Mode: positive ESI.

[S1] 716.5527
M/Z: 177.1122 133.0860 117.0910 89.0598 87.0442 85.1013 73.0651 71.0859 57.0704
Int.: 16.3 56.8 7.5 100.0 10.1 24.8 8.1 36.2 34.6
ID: Tentatively CCCCCCCCCCCCCCOCCOCCOCCOCCOCCOCCOCCOCCOCCOCCOCCO or a related isomer (C36H74O12, [M+NH4]+). Class: Organooxygen compounds. (p = 0.56). RT 4.9 min.
Fragment ions: 57.0704 C4H9+ | 71.0859 C5H11+ | 73.0651 C4H9O+ | 85.1013 C6H13+ | 87.0442 C4H7O2+ | 89.0598 C4H9O2+ | 117.0910 C6H13O2+ | 133.0860 C6H13O3+ | 177.1122 C8H17O4+
Candidates for C36H74O12 [M+NH4]+, with the chance of each: CCCCCCCCCCCCCCOCCOCCOCCOCCOCCOCCOCCOCCOCCOCCOCCO 0.56 | other 0.44

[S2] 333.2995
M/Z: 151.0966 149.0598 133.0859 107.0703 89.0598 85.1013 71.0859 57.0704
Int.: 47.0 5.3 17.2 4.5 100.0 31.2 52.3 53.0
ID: Tentatively 2-[2-(2-tridecoxyethoxy)ethoxy]ethanol, CCCCCCCCCCCCCOCCOCCOCCO or a related isomer (C19H40O4, [M+H]+). Class: Organooxygen compounds. (p = 0.65). RT 4.8 min.
Fragment ions: 57.0704 C4H9+ | 71.0859 C5H11+ | 85.1013 C6H13+ | 107.0703 C4H11O3+ | 151.0966 C6H15O4+ (loss of C13H26)
Candidates for C19H40O4 [M+H]+, with the chance of each: 2-[2-(2-tridecoxyethoxy)ethoxy]ethanol, CCCCCCCCCCCCCOCCOCCOCCO 0.65 | 2-[2-[2-(11-methyldodecoxy)ethoxy]ethoxy]ethanol, CC(C)CCCCCCCCCCOCCOCCOCCO 0.04 | other 0.31

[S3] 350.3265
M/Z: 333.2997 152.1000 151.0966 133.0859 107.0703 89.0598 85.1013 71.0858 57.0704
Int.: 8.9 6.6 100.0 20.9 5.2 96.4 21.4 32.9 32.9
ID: Tentatively 2-[2-(2-tridecoxyethoxy)ethoxy]ethanol, CCCCCCCCCCCCCOCCOCCOCCO or a related isomer (C19H40O4, [M+NH4]+). (p = 0.59). RT 4.8 min.
Fragment ions: 57.0704 C4H9+ | 71.0858 C5H11+ | 85.1013 C6H13+ | 107.0703 C4H11O3+ | 151.0966 C6H15O4+ (loss of C13H29N) | 333.2997 C19H41O4+ (loss of NH3)
Candidates for C19H40O4 [M+NH4]+, with the chance of each: 2-[2-(2-tridecoxyethoxy)ethoxy]ethanol, CCCCCCCCCCCCCOCCOCCOCCO 0.59 | 2-[2-[2-(11-methyldodecoxy)ethoxy]ethoxy]ethanol, CC(C)CCCCCCCCCCOCCOCCOCCO 0.07 | other 0.34

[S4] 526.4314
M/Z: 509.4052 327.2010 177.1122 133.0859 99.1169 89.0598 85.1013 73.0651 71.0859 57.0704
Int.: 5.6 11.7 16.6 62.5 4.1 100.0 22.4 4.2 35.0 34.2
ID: Tentatively CCCCCCCCCCCCCOCCOCCOCCOCCOCCOCCOCCO or a related isomer (C27H56O8, [M+NH4]+). (p = 0.69). RT 4.8 min.
Fragment ions: 57.0704 C4H9+ | 71.0859 C5H11+ | 73.0651 C4H9O+ | 85.1013 C6H13+ | 99.1169 C7H15+ | 327.2010 C14H31O8+ (loss of C13H29N) | 509.4052 C27H57O8+ (loss of NH3)
Candidates for C27H56O8 [M+NH4]+, with the chance of each: CCCCCCCCCCCCCOCCOCCOCCOCCOCCOCCOCCO 0.69 | CC(C)CCCCCCCCCCOCCOCCOCCOCCOCCOCCOCCO 0.04 | other 0.27

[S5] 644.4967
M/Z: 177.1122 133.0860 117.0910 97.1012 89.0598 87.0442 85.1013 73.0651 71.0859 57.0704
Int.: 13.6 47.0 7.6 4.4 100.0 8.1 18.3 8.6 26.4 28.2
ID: Tentatively CCCCCCCCCCCCOCCOCCOCCOCCOCCOCCOCCOCCOCCOCCO or a related isomer (C32H66O11, [M+NH4]+). (p = 0.54). RT 4.6 min.
Fragment ions: 57.0704 C4H9+ | 71.0859 C5H11+ | 73.0651 C4H9O+ | 85.1013 C6H13+ | 87.0442 C4H7O2+ | 89.0598 C4H9O2+ | 97.1012 C7H13+ | 117.0910 C6H13O2+ | 133.0860 C6H13O3+ | 177.1122 C8H17O4+
Candidates for C32H66O11 [M+NH4]+, with the chance of each: CCCCCCCCCCCCOCCOCCOCCOCCOCCOCCOCCOCCOCCOCCO 0.54 | other 0.46

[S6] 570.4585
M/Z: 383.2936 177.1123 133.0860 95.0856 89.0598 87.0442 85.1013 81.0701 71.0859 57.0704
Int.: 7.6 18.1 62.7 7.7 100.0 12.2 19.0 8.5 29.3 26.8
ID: Tentatively CCCCCCCCCCCCCOCCOCCOCCOCCOCCOCCOCCOCCO or a related isomer (C29H60O9, [M+NH4]+). (p = 0.51). RT 4.9 min.
Fragment ions: 57.0704 C4H9+ | 71.0859 C5H11+ | 81.0701 C6H9+ | 85.1013 C6H13+ | 87.0442 C4H7O2+ | 89.0598 C4H9O2+ | 95.0856 C7H11+ | 133.0860 C6H13O3+ | 177.1123 C8H17O4+
Candidates for C29H60O9 [M+NH4]+, with the chance of each: CCCCCCCCCCCCCOCCOCCOCCOCCOCCOCCOCCOCCO 0.51 | CC(C)CCCCCCCCCCOCCOCCOCCOCCOCCOCCOCCOCCO 0.05 | CCCCCCCCCCCC(C)OCCOCCOCCOCCOCCOCCOCCOCCO 0.04 | other 0.40

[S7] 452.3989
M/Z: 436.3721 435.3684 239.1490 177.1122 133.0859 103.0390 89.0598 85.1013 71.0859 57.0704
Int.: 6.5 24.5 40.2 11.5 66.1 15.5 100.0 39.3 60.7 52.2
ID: Small ions: 103.0390 C4H7O3+, 89.0598 C4H9O2+, 85.1013 C6H13+, 71.0859 C5H11+, 57.0704 C4H9+. Commonly read as 89.0598 (polyethylene glycol unit), though other structures fit. Formula: undetermined. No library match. RT 4.8 min.

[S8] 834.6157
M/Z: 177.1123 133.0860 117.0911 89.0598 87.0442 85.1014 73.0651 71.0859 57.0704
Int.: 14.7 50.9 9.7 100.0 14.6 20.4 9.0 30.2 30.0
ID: Likely formula C41H84O15 ([M+NH4]+, ion C41H88NO15+). (p = 0.83). RT 4.7 min.
Fragment ions: 57.0704 C4H9+ | 71.0859 C5H11+ | 73.0651 C4H9O+ | 85.1014 C6H13+ | 87.0442 C4H7O2+ | 89.0598 C4H9O2+ | 117.0911 C6H13O2+ | 133.0860 C6H13O3+ | 177.1123 C8H17O4+
Candidates for C41H84O15 [M+NH4]+, with the chance of each: CCCCCCCCCCCCCOCCOCCOCCOCCOCCOCCOCCOCCOCCOCCOCCOCCOCCOCCO 0.28 | CC(C)CCCCCCCCCCOCCOCCOCCOCCOCCOCCOCCOCCOCCOCCOCCOCCOCCOCCO 0.06 | other 0.66

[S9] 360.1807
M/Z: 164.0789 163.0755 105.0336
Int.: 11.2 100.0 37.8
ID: Tentatively Di(propylene glycol) dibenzoate, CC(COCC(C)OC(=O)c1ccccc1)OC(=O)c1ccccc1 (C20H22O5, [M+NH4]+). Class: Benzene and substituted derivatives. (p = 0.63). RT 4.4 min.
Fragment ions: 105.0336 C7H5O+ | 163.0755 C10H11O2+ (loss of C10H15NO3)
Candidates for C20H22O5 [M+NH4]+, with the chance of each: Di(propylene glycol) dibenzoate, CC(COCC(C)OC(=O)c1ccccc1)OC(=O)c1ccccc1 0.63 | 2-(2-benzoyloxypropoxy)propyl benzoate, CC(COC(=O)c1ccccc1)OCC(C)OC(=O)c1ccccc1 0.14 | 2-(1-benzoyloxypropan-2-yloxy)propyl benzoate, CC(COC(=O)c1ccccc1)OC(C)COC(=O)c1ccccc1 0.06 | 3-(3-benzoyloxypropoxy)propyl benzoate, O=C(OCCCOCCCOC(=O)c1ccccc1)c1ccccc1 0.04 | other 0.13

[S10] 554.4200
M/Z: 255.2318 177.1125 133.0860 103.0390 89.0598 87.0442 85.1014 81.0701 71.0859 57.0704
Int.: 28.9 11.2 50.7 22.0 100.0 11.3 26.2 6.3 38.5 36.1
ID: Small ions: 103.0390 C4H7O3+, 89.0598 C4H9O2+, 87.0442 C4H7O2+, 85.1014 C6H13+, 81.0701 C6H9+, 71.0859 C5H11+, 57.0704 C4H9+. Commonly read as 89.0598 (polyethylene glycol unit), though other structures fit. Formula: undetermined. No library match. RT 4.9 min.

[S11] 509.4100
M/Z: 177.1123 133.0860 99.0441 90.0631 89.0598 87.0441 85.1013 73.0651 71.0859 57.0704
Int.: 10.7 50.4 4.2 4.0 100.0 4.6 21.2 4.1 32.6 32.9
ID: Small ions: 89.0598 C4H9O2+, 85.1013 C6H13+, 71.0859 C5H11+, 57.0704 C4H9+. Commonly read as 89.0598 (polyethylene glycol unit), though other structures fit. Formula: undetermined. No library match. RT 4.8 min.

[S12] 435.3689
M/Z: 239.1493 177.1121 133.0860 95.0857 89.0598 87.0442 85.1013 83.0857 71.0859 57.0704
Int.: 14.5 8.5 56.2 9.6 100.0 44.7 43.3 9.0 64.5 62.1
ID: Tentative composition C24H51O6+. (p = 0.55). RT 4.9 min.
Fragment ions: 57.0704 C4H9+ | 71.0859 C5H11+ | 83.0857 C6H11+ | 85.1013 C6H13+ | 87.0442 C4H7O2+ | 95.0857 C7H11+ | 239.1493 C10H23O6+ (loss of C14H28)
Candidates for C24H50O6 [M+H]+, with the chance of each: CCCCCCCCCCCCCCOCCOCCOCCOCCOCCO 0.43 | other 0.57

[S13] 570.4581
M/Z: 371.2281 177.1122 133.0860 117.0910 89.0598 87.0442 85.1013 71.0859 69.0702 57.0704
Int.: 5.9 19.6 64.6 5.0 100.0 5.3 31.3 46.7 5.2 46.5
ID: Tentatively CCCCCCCCCCCCCOCCOCCOCCOCCOCCOCCOCCOCCO or a related isomer (C29H60O9, [M+NH4]+). (p = 0.52). RT 4.5 min.
Fragment ions: 57.0704 C4H9+ | 69.0702 C5H9+ | 71.0859 C5H11+ | 85.1013 C6H13+ | 87.0442 C4H7O2+ | 89.0598 C4H9O2+ | 117.0910 C6H13O2+ | 133.0860 C6H13O3+ | 177.1122 C8H17O4+ | 371.2281 C16H35O9+ (loss of C13H29N)
Candidates for C29H60O9 [M+NH4]+, with the chance of each: CCCCCCCCCCCCCOCCOCCOCCOCCOCCOCCOCCOCCO 0.41 | CC(C)CCCCCCCCCCOCCOCCOCCOCCOCCOCCOCCOCCO 0.10 | other 0.49

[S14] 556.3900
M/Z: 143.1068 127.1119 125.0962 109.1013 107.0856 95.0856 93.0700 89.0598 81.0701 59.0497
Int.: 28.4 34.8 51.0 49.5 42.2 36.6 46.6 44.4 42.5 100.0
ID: Small ions: 109.1013 C8H13+, 107.0856 C8H11+, 95.0856 C7H11+, 93.0700 C7H9+, 89.0598 C4H9O2+, 81.0701 C6H9+, 59.0497 C3H7O+. Commonly read as 89.0598 (polyethylene glycol unit), though other structures fit. Formula: undetermined. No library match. RT 4.2 min.

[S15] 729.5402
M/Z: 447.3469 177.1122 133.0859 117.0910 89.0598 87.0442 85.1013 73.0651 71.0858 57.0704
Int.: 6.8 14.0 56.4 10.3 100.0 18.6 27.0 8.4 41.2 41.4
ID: Tentative composition C37H77O13+. (p = 0.52). RT 4.5 min.
Fragment ions: 57.0704 C4H9+ | 71.0858 C5H11+ | 73.0651 C4H9O+ | 85.1013 C6H13+ | 87.0442 C4H7O2+ | 89.0598 C4H9O2+ | 117.0910 C6H13O2+ | 133.0859 C6H13O3+ | 177.1122 C8H17O4+
Candidates for C37H76O13 [M+H]+, with the chance of each: CCCCCCCCCCCCCOCCOCCOCCOCCOCCOCCOCCOCCOCCOCCOCCOCCO 0.26 | CCCCCCC(CCCCC)COCCOCCOCCOCCOCCOCCOCCOCCOCCOCCOCCOCCO 0.03 | other 0.71

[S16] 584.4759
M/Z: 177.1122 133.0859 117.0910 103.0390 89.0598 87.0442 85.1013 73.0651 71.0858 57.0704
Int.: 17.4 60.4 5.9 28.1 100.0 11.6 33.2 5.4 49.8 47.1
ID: Tentatively CCCCCCCCCCCCCCOCCOCCOCCOCCOCCOCCOCCOCCO or a related isomer (C30H62O9, [M+NH4]+). Class: Organooxygen compounds. (p = 0.51). RT 4.8 min.
Fragment ions: 57.0704 C4H9+ | 71.0858 C5H11+ | 73.0651 C4H9O+ | 85.1013 C6H13+ | 87.0442 C4H7O2+ | 89.0598 C4H9O2+ | 103.0390 C4H7O3+ | 117.0910 C6H13O2+ | 133.0859 C6H13O3+ | 177.1122 C8H17O4+
Candidates for C30H62O9 [M+NH4]+, with the chance of each: CCCCCCCCCCCCCCOCCOCCOCCOCCOCCOCCOCCOCCO 0.51 | other 0.49

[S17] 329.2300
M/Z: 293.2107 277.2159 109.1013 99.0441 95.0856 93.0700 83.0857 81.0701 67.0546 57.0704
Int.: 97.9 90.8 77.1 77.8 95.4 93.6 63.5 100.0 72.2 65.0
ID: Likely formula C18H32O5 ([M+H]+, ion C18H33O5+). (p = 0.89). RT 3.7 min.
Fragment ions: 57.0704 C4H9+ | 67.0546 C5H7+ | 81.0701 C6H9+ | 83.0857 C6H11+ | 93.0700 C7H9+ | 95.0856 C7H11+ | 99.0441 C5H7O2+ | 109.1013 C8H13+ | 293.2107 C18H29O3+ (loss of 2 H2O)

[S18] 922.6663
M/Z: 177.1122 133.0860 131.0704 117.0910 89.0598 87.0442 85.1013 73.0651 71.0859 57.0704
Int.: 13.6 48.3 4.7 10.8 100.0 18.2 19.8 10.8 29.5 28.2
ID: Tentatively CCCCCCCCCCCCCOCCOCCOCCOCCOCCOCCOCCOCCOCCOCCOCCOCCOCCOCCOCCOCCO or a related isomer (C45H92O17, [M+NH4]+). (p = 0.51). RT 4.7 min.
Fragment ions: 57.0704 C4H9+ | 71.0859 C5H11+ | 73.0651 C4H9O+ | 85.1013 C6H13+ | 87.0442 C4H7O2+ | 89.0598 C4H9O2+ | 117.0910 C6H13O2+ | 131.0704 C6H11O3+ | 133.0860 C6H13O3+ | 177.1122 C8H17O4+
Candidates for C45H92O17 [M+NH4]+, with the chance of each: CCCCCCCCCCCCCOCCOCCOCCOCCOCCOCCOCCOCCOCCOCCOCCOCCOCCOCCOCCOCCO 0.33 | CC(C)CCCCCCCCCCOCCOCCOCCOCCOCCOCCOCCOCCOCCOCCOCCOCCOCCOCCOCCOCCO 0.09 | other 0.58

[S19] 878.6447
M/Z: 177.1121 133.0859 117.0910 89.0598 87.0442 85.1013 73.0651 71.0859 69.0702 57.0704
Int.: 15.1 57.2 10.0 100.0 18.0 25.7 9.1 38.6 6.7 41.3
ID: Tentatively CCCCCCCCCCCCCOCCOCCOCCOCCOCCOCCOCCOCCOCCOCCOCCOCCOCCOCCOCCO or a related isomer (C43H88O16, [M+NH4]+). Class: Organooxygen compounds. (p = 0.51). RT 4.5 min.
Fragment ions: 57.0704 C4H9+ | 69.0702 C5H9+ | 71.0859 C5H11+ | 73.0651 C4H9O+ | 85.1013 C6H13+ | 87.0442 C4H7O2+ | 89.0598 C4H9O2+ | 117.0910 C6H13O2+ | 133.0859 C6H13O3+ | 177.1121 C8H17O4+
Candidates for C43H88O16 [M+NH4]+, with the chance of each: CCCCCCCCCCCCCOCCOCCOCCOCCOCCOCCOCCOCCOCCOCCOCCOCCOCCOCCOCCO 0.28 | CC(C)CCCCCCCCCCOCCOCCOCCOCCOCCOCCOCCOCCOCCOCCOCCOCCOCCOCCOCCO 0.07 | other 0.65

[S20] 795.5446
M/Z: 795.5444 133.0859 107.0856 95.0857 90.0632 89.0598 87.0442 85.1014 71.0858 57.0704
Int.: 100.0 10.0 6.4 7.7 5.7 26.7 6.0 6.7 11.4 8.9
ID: Likely formula C39H80O14 ([M+Na]+, ion C39H80NaO14+). This ion alone may not settle the call. (p = 0.83). RT 4.5 min.
Fragment ions: 57.0704 C4H9+ | 71.0858 C5H11+ | 85.1014 C6H13+ | 87.0442 C4H7O2+ | 89.0598 C4H9O2+ | 95.0857 C7H11+ | 107.0856 C8H11+ | 133.0859 C6H13O3+ | 795.5444 C39H80NaO14+ precursor

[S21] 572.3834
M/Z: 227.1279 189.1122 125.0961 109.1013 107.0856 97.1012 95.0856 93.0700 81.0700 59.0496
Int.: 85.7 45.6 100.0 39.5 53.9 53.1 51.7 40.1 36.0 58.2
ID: Tentative composition C30H54NO9+. This scan alone may not settle the call. (p = 0.69). RT 3.7 min.
Fragment ions: 59.0496 C3H7O+ | 81.0700 C6H9+ | 93.0700 C7H9+ | 95.0856 C7H11+ | 97.1012 C7H13+ | 107.0856 C8H11+ | 109.1013 C8H13+ | 189.1122 C9H17O4+ | 227.1279 C12H19O4+

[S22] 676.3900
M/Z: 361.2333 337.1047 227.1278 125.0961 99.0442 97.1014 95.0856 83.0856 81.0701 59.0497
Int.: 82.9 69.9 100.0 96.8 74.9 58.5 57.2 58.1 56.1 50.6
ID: Tentative composition C33H58NO13+. This ion alone may not settle the call. (p = 0.57). RT 3.8 min.
Fragment ions: 59.0497 C3H7O+ | 81.0701 C6H9+ | 83.0856 C6H11+ | 95.0856 C7H11+ | 97.1014 C7H13+ | 99.0442 C5H7O2+ | 227.1278 C12H19O4+ | 337.1047 C20H17O5+

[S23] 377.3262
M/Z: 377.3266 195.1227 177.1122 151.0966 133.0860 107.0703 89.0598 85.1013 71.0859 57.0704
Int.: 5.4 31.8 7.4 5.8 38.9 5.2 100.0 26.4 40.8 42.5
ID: Tentatively 2-[2-[2-(2-tridecoxyethoxy)ethoxy]ethoxy]ethanol, CCCCCCCCCCCCCOCCOCCOCCOCCO or a related isomer (C21H44O5, [M+H]+). (p = 0.58). RT 4.8 min.
Fragment ions: 57.0704 C4H9+ | 71.0859 C5H11+ | 85.1013 C6H13+ | 107.0703 C4H11O3+ | 151.0966 C6H15O4+ | 195.1227 C8H19O5+ (loss of C13H26) | 377.3266 C21H45O5+ precursor
Candidates for C21H44O5 [M+H]+, with the chance of each: 2-[2-[2-(2-tridecoxyethoxy)ethoxy]ethoxy]ethanol, CCCCCCCCCCCCCOCCOCCOCCOCCO 0.58 | other 0.42

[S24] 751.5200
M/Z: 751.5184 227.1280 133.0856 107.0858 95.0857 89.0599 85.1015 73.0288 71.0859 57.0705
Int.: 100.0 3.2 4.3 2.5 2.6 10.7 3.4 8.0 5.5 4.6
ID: Likely formula C37H76O13 ([M+Na]+, ion C37H76NaO13+). This ion alone may not settle the call. (p = 0.74). RT 4.7 min.
Fragment ions: 57.0705 C4H9+ | 71.0859 C5H11+ | 73.0288 C3H5O2+ | 85.1015 C6H13+ | 89.0599 C4H9O2+ | 95.0857 C7H11+ | 107.0858 C8H11+ | 133.0856 C6H13O3+ | 227.1280 C12H19O4+ | 751.5184 C37H76NaO13+ precursor

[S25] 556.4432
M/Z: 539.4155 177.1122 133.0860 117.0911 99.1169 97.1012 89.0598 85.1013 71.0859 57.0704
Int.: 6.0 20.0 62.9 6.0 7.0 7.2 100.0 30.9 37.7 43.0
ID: Likely Octaethylene glycol monododecyl ether, CCCCCCCCCCCCOCCOCCOCCOCCOCCOCCOCCOCCO or a close isomer (C28H58O9, [M+NH4]+). (p = 0.73). RT 4.4 min.
Fragment ions: 57.0704 C4H9+ | 71.0859 C5H11+ | 85.1013 C6H13+ | 89.0598 C4H9O2+ | 97.1012 C7H13+ | 99.1169 C7H15+ | 117.0911 C6H13O2+ | 133.0860 C6H13O3+ | 177.1122 C8H17O4+ | 539.4155 C28H59O9+ (loss of NH3)
Candidates for C28H58O9 [M+NH4]+, with the chance of each: Octaethylene glycol monododecyl ether, CCCCCCCCCCCCOCCOCCOCCOCCOCCOCCOCCOCCO 0.73 | other 0.27

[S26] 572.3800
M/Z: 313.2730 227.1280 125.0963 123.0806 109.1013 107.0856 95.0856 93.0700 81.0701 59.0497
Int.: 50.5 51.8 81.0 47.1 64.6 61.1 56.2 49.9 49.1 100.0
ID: Likely formula C30H50O9 ([M+NH4]+, ion C30H54NO9+). This ion alone may not settle the call. (p = 0.71). RT 4.0 min.
Fragment ions: 59.0497 C3H7O+ | 81.0701 C6H9+ | 93.0700 C7H9+ | 95.0856 C7H11+ | 107.0856 C8H11+ | 109.1013 C8H13+ | 227.1280 C12H19O4+ | 313.2730 C19H37O3+

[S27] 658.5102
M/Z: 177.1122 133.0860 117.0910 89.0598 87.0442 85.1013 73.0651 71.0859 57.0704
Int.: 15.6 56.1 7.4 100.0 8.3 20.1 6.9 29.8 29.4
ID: Tentatively C13-Alcohol-10-ethoxylate, CCCCCCCCCCCCCOCCOCCOCCOCCOCCOCCOCCOCCOCCOCCO or a related isomer (C33H68O11, [M+NH4]+). Class: Organooxygen compounds. (p = 0.53). RT 4.7 min.
Fragment ions: 57.0704 C4H9+ | 71.0859 C5H11+ | 73.0651 C4H9O+ | 85.1013 C6H13+ | 87.0442 C4H7O2+ | 89.0598 C4H9O2+ | 117.0910 C6H13O2+ | 133.0860 C6H13O3+ | 177.1122 C8H17O4+
Candidates for C33H68O11 [M+NH4]+, with the chance of each: C13-Alcohol-10-ethoxylate, CCCCCCCCCCCCCOCCOCCOCCOCCOCCOCCOCCOCCOCCOCCO 0.38 | CC(C)CCCCCCCCCCOCCOCCOCCOCCOCCOCCOCCOCCOCCOCCO 0.04 | other 0.58

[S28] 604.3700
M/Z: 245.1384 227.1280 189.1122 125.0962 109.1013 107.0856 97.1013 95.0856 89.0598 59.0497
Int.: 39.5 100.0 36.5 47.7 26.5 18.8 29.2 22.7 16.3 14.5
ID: Tentative composition C30H54NO11+. RT 4.1 min.
Fragment ions: 59.0497 C3H7O+ | 89.0598 C4H9O2+ | 95.0856 C7H11+ | 97.1013 C7H13+ | 107.0856 C8H11+ | 109.1013 C8H13+ | 189.1122 C9H17O4+ | 227.1280 C12H19O4+ | 245.1384 C12H21O5+

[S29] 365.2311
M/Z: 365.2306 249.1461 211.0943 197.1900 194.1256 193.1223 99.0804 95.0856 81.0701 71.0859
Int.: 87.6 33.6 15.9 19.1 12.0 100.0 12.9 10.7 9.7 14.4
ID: Tentative composition C21H33O5+. This scan alone may not settle the call. (p = 0.85). RT 3.8 min.
Fragment ions: 71.0859 C5H11+ | 81.0701 C6H9+ | 95.0856 C7H11+ | 99.0804 C6H11O+ | 193.1223 C12H17O2+ (loss of C9H16O3) | 197.1900 C13H25O+ (loss of C8H8O4) | 365.2306 C21H33O5+ precursor

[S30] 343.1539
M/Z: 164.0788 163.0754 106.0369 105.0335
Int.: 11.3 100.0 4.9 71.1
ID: Tentatively Di(propylene glycol) dibenzoate, CC(COCC(C)OC(=O)c1ccccc1)OC(=O)c1ccccc1 (C20H22O5, [M+H]+). Class: Benzene and substituted derivatives. (p = 0.61). RT 4.2 min.
Fragment ions: 105.0335 C7H5O+ | 163.0754 C10H11O2+ (loss of C10H12O3)
Candidates for C20H22O5 [M+H]+, with the chance of each: Di(propylene glycol) dibenzoate, CC(COCC(C)OC(=O)c1ccccc1)OC(=O)c1ccccc1 0.61 | 2-(2-benzoyloxypropoxy)propyl benzoate, CC(COC(=O)c1ccccc1)OCC(C)OC(=O)c1ccccc1 0.11 | 3-(3-benzoyloxypropoxy)propyl benzoate, O=C(OCCCOCCCOC(=O)c1ccccc1)c1ccccc1 0.10 | 2-(1-benzoyloxypropan-2-yloxy)propyl benzoate, CC(COC(=O)c1ccccc1)OC(C)COC(=O)c1ccccc1 0.09 | other 0.09

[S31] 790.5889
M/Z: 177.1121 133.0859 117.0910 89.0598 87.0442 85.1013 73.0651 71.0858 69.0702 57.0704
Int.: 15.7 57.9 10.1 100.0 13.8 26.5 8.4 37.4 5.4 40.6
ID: Likely formula C39H80O14 ([M+NH4]+, ion C39H84NO14+). (p = 0.90). RT 4.5 min.
Fragment ions: 57.0704 C4H9+ | 69.0702 C5H9+ | 71.0858 C5H11+ | 73.0651 C4H9O+ | 85.1013 C6H13+ | 87.0442 C4H7O2+ | 89.0598 C4H9O2+ | 117.0910 C6H13O2+ | 133.0859 C6H13O3+ | 177.1121 C8H17O4+
Candidates for C39H80O14 [M+NH4]+, with the chance of each: CCCCCCCCCCCCCOCCOCCOCCOCCOCCOCCOCCOCCOCCOCCOCCOCCOCCO 0.26 | CC(C)CCCCCCCCCCOCCOCCOCCOCCOCCOCCOCCOCCOCCOCCOCCOCCOCCO 0.05 | other 0.69

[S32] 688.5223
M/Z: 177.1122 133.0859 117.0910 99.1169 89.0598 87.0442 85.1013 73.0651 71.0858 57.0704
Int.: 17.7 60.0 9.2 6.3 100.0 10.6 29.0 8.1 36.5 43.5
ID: Tentatively CCCCCCCCCCCCOCCOCCOCCOCCOCCOCCOCCOCCOCCOCCOCCO or a related isomer (C34H70O12, [M+NH4]+). Class: Organooxygen compounds. (p = 0.57). RT 4.4 min.
Fragment ions: 57.0704 C4H9+ | 71.0858 C5H11+ | 73.0651 C4H9O+ | 85.1013 C6H13+ | 87.0442 C4H7O2+ | 89.0598 C4H9O2+ | 99.1169 C7H15+ | 117.0910 C6H13O2+ | 133.0859 C6H13O3+ | 177.1122 C8H17O4+
Candidates for C34H70O12 [M+NH4]+, with the chance of each: CCCCCCCCCCCCOCCOCCOCCOCCOCCOCCOCCOCCOCCOCCOCCO 0.57 | other 0.43

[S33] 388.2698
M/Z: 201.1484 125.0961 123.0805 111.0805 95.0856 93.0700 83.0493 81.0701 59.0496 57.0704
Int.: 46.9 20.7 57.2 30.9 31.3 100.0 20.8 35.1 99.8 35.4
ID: Likely formula C20H34O6 ([M+NH4]+, ion C20H38NO6+). (p = 0.82). RT 3.8 min.
Fragment ions: 57.0704 C4H9+ | 59.0496 C3H7O+ | 81.0701 C6H9+ | 83.0493 C5H7O+ | 93.0700 C7H9+ | 95.0856 C7H11+ | 111.0805 C7H11O+ | 201.1484 C11H21O3+ (loss of C9H17NO3)

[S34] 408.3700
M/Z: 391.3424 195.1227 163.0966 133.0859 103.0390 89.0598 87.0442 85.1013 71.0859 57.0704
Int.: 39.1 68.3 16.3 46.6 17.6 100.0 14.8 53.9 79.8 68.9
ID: Tentatively 1-[2-[2-[2-(2-methoxyethoxy)ethoxy]ethoxy]ethoxy]tridecane, CCCCCCCCCCCCCOCCOCCOCCOCCOC or a related isomer (C22H46O5, [M+NH4]+). Class: Organooxygen compounds. This scan alone may not settle the call. (p = 0.61). RT 4.8 min.
Fragment ions: 57.0704 C4H9+ | 71.0859 C5H11+ | 85.1013 C6H13+ | 87.0442 C4H7O2+ | 103.0390 C4H7O3+ | 163.0966 C7H15O4+ | 195.1227 C8H19O5+ | 391.3424 C22H47O5+ (loss of NH3)
Candidates for C22H46O5 [M+NH4]+, with the chance of each: 1-[2-[2-[2-(2-methoxyethoxy)ethoxy]ethoxy]ethoxy]tridecane, CCCCCCCCCCCCCOCCOCCOCCOCCOC 0.61 | 2-[2-[2-(2-tetradecoxyethoxy)ethoxy]ethoxy]ethanol, CCCCCCCCCCCCCCOCCOCCOCCOCCO 0.04 | other 0.35

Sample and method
Organism: Homo sapiens
Acquired on: Q Exactive
Study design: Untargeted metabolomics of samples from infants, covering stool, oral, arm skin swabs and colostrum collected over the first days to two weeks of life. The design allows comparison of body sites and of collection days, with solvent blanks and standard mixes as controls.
Time: day 5
Extract: ethanol-water (9:1)
Method: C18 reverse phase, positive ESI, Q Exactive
Material: arm skin swab
Accession: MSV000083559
